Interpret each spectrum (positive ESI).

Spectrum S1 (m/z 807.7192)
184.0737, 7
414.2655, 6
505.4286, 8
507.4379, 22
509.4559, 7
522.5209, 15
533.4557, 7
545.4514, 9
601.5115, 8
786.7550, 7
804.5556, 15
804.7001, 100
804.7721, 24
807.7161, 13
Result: Best ion formula, uncertain: C49H95N2O6+. This ion alone may not settle the call. RT 589 s.

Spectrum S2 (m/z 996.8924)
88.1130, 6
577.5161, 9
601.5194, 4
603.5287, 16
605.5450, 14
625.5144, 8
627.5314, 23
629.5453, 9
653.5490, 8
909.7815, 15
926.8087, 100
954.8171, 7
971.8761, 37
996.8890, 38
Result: Best ion formula, uncertain: C64H118NO6+. A better scan would help confirm this. RT 637 s.

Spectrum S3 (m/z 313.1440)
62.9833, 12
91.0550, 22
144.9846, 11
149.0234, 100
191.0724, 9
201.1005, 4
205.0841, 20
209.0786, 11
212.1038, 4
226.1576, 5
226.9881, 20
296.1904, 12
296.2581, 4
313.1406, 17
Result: [M+H]+ of C19H20O4; a weak lead is Benzyl butyl phthalate, CCCCOC(=O)c1ccccc1C(=O)OCc1ccccc1 or something close to it. Confidence 0.58. RT 713 s.
Chance of each structure for C19H20O4 [M+H]+: Benzyl butyl phthalate, CCCCOC(=O)c1ccccc1C(=O)OCc1ccccc1: 23%; 1-O-butyl 2-O-(3-methylphenyl) benzene-1,2-dicarboxylate, CCCCOC(=O)c1ccccc1C(=O)Oc1cccc(C)c1: 4%; not listed: 73%
Peak formulas, by exact mass: 91.0550 C7H7+; 149.0234 C8H5O3+; 313.1406 C19H21O4+ precursor

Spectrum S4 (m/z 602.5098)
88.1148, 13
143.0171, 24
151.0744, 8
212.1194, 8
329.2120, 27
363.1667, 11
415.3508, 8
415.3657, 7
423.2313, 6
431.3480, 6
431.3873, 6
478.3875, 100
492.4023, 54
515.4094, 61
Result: Tentative formulas, best first: C38H68NO4+ (62% of fragment height). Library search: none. RT 674 s.

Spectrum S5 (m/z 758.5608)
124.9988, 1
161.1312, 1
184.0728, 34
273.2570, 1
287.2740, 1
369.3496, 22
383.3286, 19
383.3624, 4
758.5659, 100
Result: Probably PC 34:2, C42H80NO8P, as [M+H]+. Confidence 0.80. RT 672 s.
Peak formulas, by exact mass: 184.0728 C5H15NO4P+; 369.3496 C27H45+; 383.3286 C27H43O+; 758.5659 C42H81NO8P+ precursor

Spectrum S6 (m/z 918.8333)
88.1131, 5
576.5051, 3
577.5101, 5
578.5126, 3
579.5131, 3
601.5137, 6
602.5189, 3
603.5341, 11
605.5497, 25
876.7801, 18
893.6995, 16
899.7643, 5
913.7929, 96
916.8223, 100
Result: Best ion formula, uncertain: C58H110NO6+. RT 615 s.

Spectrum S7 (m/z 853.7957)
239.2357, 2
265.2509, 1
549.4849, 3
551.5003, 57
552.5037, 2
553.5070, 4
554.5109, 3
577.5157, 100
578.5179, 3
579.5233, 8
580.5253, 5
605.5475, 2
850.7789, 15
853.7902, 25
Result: Best ion formula, uncertain: C52H105N2O6+. This ion alone may not settle the call. Confidence 0.55. RT 638 s.
Peak formulas, by exact mass: 551.5003 C35H67O4+; 577.5157 C32H69N2O6+; 853.7902 C52H105N2O6+ precursor

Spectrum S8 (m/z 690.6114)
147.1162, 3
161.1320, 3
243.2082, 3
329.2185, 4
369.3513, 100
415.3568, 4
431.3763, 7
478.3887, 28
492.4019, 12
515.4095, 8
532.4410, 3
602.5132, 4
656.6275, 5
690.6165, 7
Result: Tentative formulas, best first: C42H80N3O4+ (70% of fragment height). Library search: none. RT 675 s.

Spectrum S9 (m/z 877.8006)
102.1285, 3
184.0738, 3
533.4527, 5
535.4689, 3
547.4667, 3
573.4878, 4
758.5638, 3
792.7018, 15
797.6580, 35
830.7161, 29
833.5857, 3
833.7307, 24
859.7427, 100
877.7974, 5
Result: Best ion formula, uncertain: C55H106NO6+. What was isolated is the M+1 isotope of that ion. RT 595 s.

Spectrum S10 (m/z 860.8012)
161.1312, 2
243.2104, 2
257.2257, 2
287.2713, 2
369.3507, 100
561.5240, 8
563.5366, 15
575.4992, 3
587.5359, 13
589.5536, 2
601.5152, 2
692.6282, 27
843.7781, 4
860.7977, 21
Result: Best ion formula, uncertain: C55H106NO5+. RT 652 s.
Peak formulas, by exact mass: 369.3507 C27H45+; 561.5240 C37H69O3+; 563.5366 C37H71O3+; 843.7781 C55H103O5+ loss of NH3; 860.7977 C55H106NO5+ precursor

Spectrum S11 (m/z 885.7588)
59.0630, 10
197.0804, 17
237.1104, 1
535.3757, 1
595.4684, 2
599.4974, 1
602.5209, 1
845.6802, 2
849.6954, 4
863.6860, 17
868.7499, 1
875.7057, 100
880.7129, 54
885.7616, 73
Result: Best ion formula, uncertain: C55H101N2O6+. This ion alone may not settle the call. Some main peaks are unassigned, so the spectrum may be mixed. RT 602 s.

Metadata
Organism: Homo sapiens
Material: plasma
Project: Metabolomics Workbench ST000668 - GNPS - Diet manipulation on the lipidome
